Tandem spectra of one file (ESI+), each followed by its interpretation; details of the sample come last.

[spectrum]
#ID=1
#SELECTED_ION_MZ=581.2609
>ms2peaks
m/z=383.1831 intensity=1.00 label=C23H27O5+
m/z=581.2625 intensity=0.96 label=precursor
m/z=365.1730 intensity=0.90
m/z=401.1983 intensity=0.70 label=C23H29O6+
m/z=419.2087 intensity=0.48 label=C23H31O7+
m/z=143.0856 intensity=0.41 label=C11H11+
m/z=151.0388 intensity=0.35 label=C8H7O3+
m/z=402.2037 intensity=0.31
m/z=319.1667 intensity=0.28 label=C22H23O2+
m/z=209.1319 intensity=0.25 label=C16H17+
m/z=223.1161 intensity=0.21 label=C9H19O6+
m/z=167.0842 intensity=0.21 label=C13H11+
m/z=157.1013 intensity=0.20 label=C12H13+
m/z=97.0243 intensity=0.20
m/z=227.1403 intensity=0.20
m/z=233.1358 intensity=0.19 label=C11H21O5+
m/z=211.1073 intensity=0.19
m/z=287.1716 intensity=0.17
m/z=169.1063 intensity=0.17
m/z=171.1156 intensity=0.16 label=C13H15+
m/z=191.1056 intensity=0.15 label=C12H15O2+
m/z=185.0906 intensity=0.15
m/z=209.0989 intensity=0.15
m/z=131.0825 intensity=0.14
m/z=221.1347 intensity=0.14 label=C17H17+
m/z=384.1915 intensity=0.14
m/z=168.0900 intensity=0.13
m/z=85.0274 intensity=0.12 label=C4H5O2+
ID: Tentatively CC12CCC3C(CCC4(OC5OC(CO)C(O)C(O)C5O)C5OC5CCC34O)C1(O)CC(O)C2c1ccc(=O)oc1 or a related isomer (C29H40O12, [M+H]+). Class: Steroids and steroid derivatives. It comes off at 2.0 min.
Possible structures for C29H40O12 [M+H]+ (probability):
  CC12CCC3C(CCC4(OC5OC(CO)C(O)C(O)C5O)C5OC5CCC34O)C1(O)CC(O)C2c1ccc(=O)oc1 (55%)
  something else (45%)

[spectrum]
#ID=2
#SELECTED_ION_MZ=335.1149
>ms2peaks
m/z=257.0817 intensity=1.00 label=C15H13O4+
m/z=197.0604 intensity=0.55 label=C13H9O2+
m/z=242.0572 intensity=0.30
m/z=243.0648 intensity=0.25 label=C14H11O4+
m/z=211.0761 intensity=0.23 label=C14H11O2+
m/z=239.0712 intensity=0.19 label=C15H11O3+
m/z=225.0551 intensity=0.18 label=C14H9O3+
m/z=226.0626 intensity=0.18
m/z=200.0475 intensity=0.15
m/z=275.0926 intensity=0.12 label=C15H15O5+
m/z=169.0651 intensity=0.12 label=C12H9O+
m/z=196.0515 intensity=0.11
m/z=181.0647 intensity=0.10 label=C13H9O+
m/z=198.0658 intensity=0.09
m/z=258.0847 intensity=0.09
m/z=141.0690 intensity=0.08 label=C11H9+
m/z=214.0612 intensity=0.08
m/z=285.0800 intensity=0.08
m/z=153.0718 intensity=0.07
m/z=179.0560 intensity=0.06 label=C6H11O6+
m/z=165.0684 intensity=0.06 label=C13H9+
m/z=213.0571 intensity=0.06 label=C13H9O3+
m/z=168.0568 intensity=0.05
m/z=215.0726 intensity=0.04 label=C13H11O3+
m/z=240.0785 intensity=0.04
m/z=212.0818 intensity=0.04
m/z=229.0897 intensity=0.04
m/z=171.0450 intensity=0.03
ID: Best ion formula, uncertain: C17H19O7+. It comes off at 2.1 min.
Possible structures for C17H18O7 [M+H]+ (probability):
  altenuene-2-acetoxy ester, COc1cc(O)c2c(c1)C1=CC(OC(C)=O)C(O)CC1(C)OC2=O (40%)
  altenuene-3-acetoxy ester, COc1cc(O)c2c(c1)C1=CC(O)C(OC(C)=O)CC1(C)OC2=O (8%)
  something else (52%)

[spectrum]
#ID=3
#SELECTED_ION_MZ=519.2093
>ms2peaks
m/z=211.0970 intensity=1.00 label=C11H15O4+
m/z=193.0860 intensity=0.33 label=C11H13O3+
m/z=85.0285 intensity=0.33 label=C4H5O2+
m/z=211.1684 intensity=0.14 label=C13H23O2+
m/z=85.0650 intensity=0.13 label=C5H9O+
m/z=147.0663 intensity=0.13 label=C6H11O4+
m/z=127.0739 intensity=0.11 label=C7H11O2+
m/z=212.0989 intensity=0.08
m/z=129.0567 intensity=0.08
m/z=165.0907 intensity=0.08 label=C10H13O2+
m/z=151.0385 intensity=0.08 label=C8H7O3+
m/z=123.0436 intensity=0.07 label=C7H7O2+
m/z=193.1592 intensity=0.07 label=C13H21O+
m/z=175.0769 intensity=0.06 label=C11H11O2+
m/z=155.0353 intensity=0.06 label=C7H7O4+
m/z=253.1076 intensity=0.05 label=C13H17O5+
m/z=135.1202 intensity=0.05
m/z=151.0768 intensity=0.05 label=C9H11O2+
m/z=111.0467 intensity=0.04
m/z=109.1028 intensity=0.04
m/z=194.0927 intensity=0.03
m/z=217.0875 intensity=0.03
m/z=127.0394 intensity=0.03
m/z=103.0375 intensity=0.03
m/z=125.0976 intensity=0.03
m/z=337.1337 intensity=0.03
m/z=355.1386 intensity=0.03
m/z=339.1410 intensity=0.03
ID: Best ion formula, uncertain: C23H35O13+. It comes off at 2.3 min.

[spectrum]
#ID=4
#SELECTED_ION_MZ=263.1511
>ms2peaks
m/z=227.1285 intensity=1.00 label=C12H19O4+
m/z=245.1342 intensity=0.46
m/z=125.0970 intensity=0.44 label=C8H13O+
m/z=189.1120 intensity=0.42 label=C9H17O4+
m/z=185.1158 intensity=0.35 label=C10H17O3+
m/z=258.2502 intensity=0.23
m/z=83.0865 intensity=0.21 label=C6H11+
m/z=109.0320 intensity=0.19
m/z=171.0984 intensity=0.19
m/z=153.0906 intensity=0.17 label=C9H13O2+
m/z=140.0613 intensity=0.13
m/z=246.2671 intensity=0.12
m/z=172.1209 intensity=0.07
m/z=130.0645 intensity=0.07
m/z=105.0664 intensity=0.07
m/z=147.0584 intensity=0.05
m/z=107.0691 intensity=0.05 label=C4H11O3+
ID: Best ion formula, uncertain: C12H23O6+. It comes off at 2.3 min.

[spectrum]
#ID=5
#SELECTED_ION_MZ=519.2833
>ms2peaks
m/z=211.1705 intensity=1.00 label=C13H23O2+
m/z=135.1164 intensity=0.92 label=C10H15+
m/z=193.1585 intensity=0.60 label=C13H21O+
m/z=109.1015 intensity=0.30 label=C8H13+
m/z=175.1494 intensity=0.27 label=C13H19+
m/z=151.1492 intensity=0.22 label=C11H19+
m/z=211.0975 intensity=0.21 label=C11H15O4+
m/z=151.1125 intensity=0.15 label=C10H15O+
m/z=153.1266 intensity=0.12 label=C10H17O+
m/z=133.1038 intensity=0.10
m/z=152.1138 intensity=0.09
m/z=193.0853 intensity=0.09 label=C11H13O3+
m/z=95.0870 intensity=0.08 label=C7H11+
m/z=107.0866 intensity=0.08 label=C8H11+
m/z=212.1728 intensity=0.07
m/z=123.0809 intensity=0.07 label=C8H11O+
m/z=109.0639 intensity=0.07 label=C7H9O+
m/z=119.0848 intensity=0.06 label=C9H11+
m/z=74.9184 intensity=0.06
m/z=321.1154 intensity=0.06 label=C13H21O9+
m/z=127.0394 intensity=0.06 label=C6H7O3+
m/z=189.0586 intensity=0.05
m/z=155.0393 intensity=0.05
m/z=273.0887 intensity=0.05 label=C19H13O2+
m/z=261.0298 intensity=0.05
m/z=87.0654 intensity=0.05
m/z=194.1633 intensity=0.05
m/z=136.1229 intensity=0.04
ID: Ion C25H43O11+, likely [M+H]+ of C25H42O11; structure open. Class: Fatty Acyls. It comes off at 2.3 min.

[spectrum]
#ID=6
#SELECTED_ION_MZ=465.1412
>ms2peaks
m/z=303.0859 intensity=1.00 label=C16H15O6+
m/z=151.0398 intensity=0.60 label=C8H7O3+
m/z=123.0441 intensity=0.43 label=C7H7O2+
m/z=137.0586 intensity=0.34 label=C8H9O2+
m/z=275.0901 intensity=0.27 label=C15H15O5+
m/z=179.0352 intensity=0.25 label=C9H7O4+
m/z=153.0534 intensity=0.15 label=C8H9O3+
m/z=304.0972 intensity=0.14
m/z=88.0337 intensity=0.12
m/z=257.0775 intensity=0.09
m/z=107.0868 intensity=0.08 label=C8H11+
m/z=158.0495 intensity=0.06
m/z=107.0519 intensity=0.06
m/z=95.0518 intensity=0.05
m/z=161.0770 intensity=0.05
m/z=163.0767 intensity=0.05 label=C10H11O2+
m/z=102.9603 intensity=0.04
m/z=124.0436 intensity=0.04
m/z=161.0554 intensity=0.04
m/z=100.0790 intensity=0.04
m/z=303.0169 intensity=0.04
m/z=135.1170 intensity=0.04
m/z=191.0739 intensity=0.04
m/z=352.1082 intensity=0.04
m/z=285.0758 intensity=0.03
m/z=81.0341 intensity=0.03
m/z=127.0396 intensity=0.03
m/z=176.0421 intensity=0.03
ID: Ion C22H25O11+, likely [M+H]+ of C22H24O11; structure open. It comes off at 2.3 min.

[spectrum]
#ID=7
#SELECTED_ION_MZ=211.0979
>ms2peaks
m/z=137.0595 intensity=1.00 label=C8H9O2+
m/z=179.0695 intensity=0.13 label=C10H11O3+
m/z=94.0410 intensity=0.13
m/z=109.0655 intensity=0.11 label=C7H9O+
m/z=91.0548 intensity=0.09 label=C7H7+
m/z=95.0469 intensity=0.07
ID: Ion C11H15O4+, likely [M+H]+ of C11H14O4; structure open. Class: Phenols. It comes off at 2.8 min.
Possible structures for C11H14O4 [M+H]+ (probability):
  COC(=O)CCc1ccc(O)c(OC)c1 (49%)
  something else (51%)

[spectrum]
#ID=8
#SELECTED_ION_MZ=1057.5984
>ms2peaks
m/z=529.3035 intensity=1.00
m/z=269.1505 intensity=0.56
m/z=241.1554 intensity=0.53 label=C12H21N2O3+
m/z=144.1024 intensity=0.31 label=C7H14NO2+
m/z=416.2183 intensity=0.23
m/z=530.3097 intensity=0.19
m/z=501.3080 intensity=0.15
m/z=261.1616 intensity=0.13
m/z=270.1503 intensity=0.12
m/z=417.2198 intensity=0.12
m/z=233.1667 intensity=0.10 label=C14H21N2O+
m/z=120.0818 intensity=0.10 label=C8H10N+
m/z=382.2340 intensity=0.07
m/z=242.1564 intensity=0.07
m/z=502.3076 intensity=0.06
m/z=211.1408 intensity=0.05
m/z=531.3080 intensity=0.04
m/z=183.1519 intensity=0.04
m/z=433.2642 intensity=0.04
m/z=319.1677 intensity=0.03
m/z=337.1833 intensity=0.03
m/z=84.0817 intensity=0.03
m/z=291.1674 intensity=0.03
m/z=86.0988 intensity=0.02
m/z=223.1504 intensity=0.02
m/z=439.2361 intensity=0.02
m/z=241.0741 intensity=0.02
m/z=359.2267 intensity=0.02
ID: Ion C56H81N8O12+, likely [2M+H]+ of C28H40N4O6; structure open. This ion alone may not settle the call. It comes off at 3.0 min.

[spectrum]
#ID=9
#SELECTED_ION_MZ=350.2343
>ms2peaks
m/z=314.2125 intensity=1.00 label=C20H28NO2+
m/z=286.2188 intensity=0.84 label=C19H28NO+
m/z=332.2232 intensity=0.72 label=C20H30NO3+
m/z=159.1165 intensity=0.68 label=C12H15+
m/z=173.1350 intensity=0.61
m/z=201.1263 intensity=0.57 label=C14H17O+
m/z=219.1376 intensity=0.43 label=C14H19O2+
m/z=131.0855 intensity=0.40 label=C10H11+
m/z=119.0868 intensity=0.33 label=C9H11+
m/z=105.0720 intensity=0.32
m/z=96.0458 intensity=0.30 label=C5H6NO+
m/z=315.2126 intensity=0.30
m/z=145.0995 intensity=0.29 label=C11H13+
m/z=93.0692 intensity=0.25 label=C7H9+
m/z=232.1656 intensity=0.23
m/z=138.0923 intensity=0.23 label=C8H12NO+
m/z=132.0872 intensity=0.21
m/z=144.0942 intensity=0.21
m/z=160.1224 intensity=0.21
m/z=157.0992 intensity=0.21
m/z=109.0676 intensity=0.17
m/z=271.2049 intensity=0.17 label=C19H27O+
m/z=95.0488 intensity=0.16 label=C6H7O+
m/z=85.0668 intensity=0.15
m/z=333.2364 intensity=0.15
m/z=174.1360 intensity=0.14
m/z=168.0967 intensity=0.14
m/z=161.1336 intensity=0.14 label=C12H17+
ID: Best ion formula, uncertain: C20H32NO4+. It comes off at 3.2 min.

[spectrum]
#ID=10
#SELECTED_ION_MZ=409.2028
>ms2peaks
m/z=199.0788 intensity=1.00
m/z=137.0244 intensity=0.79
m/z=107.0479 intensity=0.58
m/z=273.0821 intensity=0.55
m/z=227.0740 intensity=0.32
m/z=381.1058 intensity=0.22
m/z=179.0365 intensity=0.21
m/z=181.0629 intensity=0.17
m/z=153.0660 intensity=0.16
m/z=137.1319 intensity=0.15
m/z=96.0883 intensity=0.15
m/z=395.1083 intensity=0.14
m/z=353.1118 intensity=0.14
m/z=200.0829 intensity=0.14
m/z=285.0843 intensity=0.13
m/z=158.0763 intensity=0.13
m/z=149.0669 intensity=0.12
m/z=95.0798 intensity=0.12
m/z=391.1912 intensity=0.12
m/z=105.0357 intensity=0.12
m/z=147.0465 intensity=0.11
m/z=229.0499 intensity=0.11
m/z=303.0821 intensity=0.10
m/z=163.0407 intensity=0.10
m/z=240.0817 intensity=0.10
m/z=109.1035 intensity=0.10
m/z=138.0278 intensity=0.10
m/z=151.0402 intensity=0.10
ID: Best ion formula, uncertain: C25H29O5+. This scan alone may not settle the call. Much of the strong signal is not assigned to this ion. It comes off at 4.0 min.

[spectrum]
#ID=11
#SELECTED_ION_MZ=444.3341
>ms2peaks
m/z=98.0616 intensity=1.00 label=C5H8NO+
m/z=116.0710 intensity=0.37 label=C5H10NO2+
m/z=144.0642 intensity=0.37 label=C6H10NO3+
m/z=409.3127 intensity=0.12
m/z=149.1324 intensity=0.10 label=C11H17+
m/z=133.0621 intensity=0.09
m/z=398.3233 intensity=0.08 label=C23H44NO4+
m/z=99.8687 intensity=0.05
ID: Best ion formula, uncertain: C24H46NO6+. It comes off at 4.2 min.
Possible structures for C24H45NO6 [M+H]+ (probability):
  CCCCCCCCCCCCCCCC(O)CC(=O)NC(CCCC(=O)O)C(=O)O (in silico) (12%)
  COC(=O)C(CCCC(=O)O)NC(=O)CC(O)CCCCCCCCCCCC(C)C (4%)
  something else (84%)

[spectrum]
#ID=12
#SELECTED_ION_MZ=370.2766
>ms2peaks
m/z=370.2729 intensity=1.00 label=precursor
m/z=119.0850 intensity=0.44 label=C9H11+
m/z=166.0862 intensity=0.37 label=C9H12NO2+
m/z=352.2615 intensity=0.34 label=C24H34NO+
m/z=257.1904 intensity=0.25 label=C18H25O+
m/z=161.0980 intensity=0.23 label=C11H13O+
m/z=145.1025 intensity=0.23 label=C11H13+
m/z=96.0453 intensity=0.21 label=C5H6NO+
m/z=147.1188 intensity=0.21
m/z=133.1029 intensity=0.20 label=C10H13+
m/z=105.0700 intensity=0.19 label=C8H9+
m/z=133.0656 intensity=0.19 label=C9H9O+
m/z=189.1632 intensity=0.17 label=C14H21+
m/z=138.0903 intensity=0.15 label=C8H12NO+
m/z=213.1616 intensity=0.15 label=C16H21+
m/z=157.1023 intensity=0.14 label=C12H13+
m/z=109.1008 intensity=0.14 label=C8H13+
m/z=327.2721 intensity=0.14 label=C23H35O+
m/z=242.1556 intensity=0.13 label=C16H20NO+
m/z=218.1578 intensity=0.13
m/z=231.1811 intensity=0.12
m/z=169.1051 intensity=0.11
m/z=144.0892 intensity=0.11
m/z=140.1056 intensity=0.11 label=C8H14NO+
m/z=147.0772 intensity=0.11
m/z=143.0849 intensity=0.11 label=C11H11+
m/z=234.1888 intensity=0.11
m/z=203.1460 intensity=0.10
ID: Best ion formula, uncertain: C24H36NO2+. It comes off at 4.3 min.

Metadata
Acquired on: Maxis II HD Bruker q-TOF
Run type: standard
Material: (E)-7-(4-methoxy-5-methyl-6-oxopyran-2-yl)-5-methyloct-6-enoic acid
Dataset: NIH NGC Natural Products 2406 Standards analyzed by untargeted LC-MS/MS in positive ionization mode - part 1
Tags: Natural Products, NIH, Standards, Spectral libraries, Pure compounds
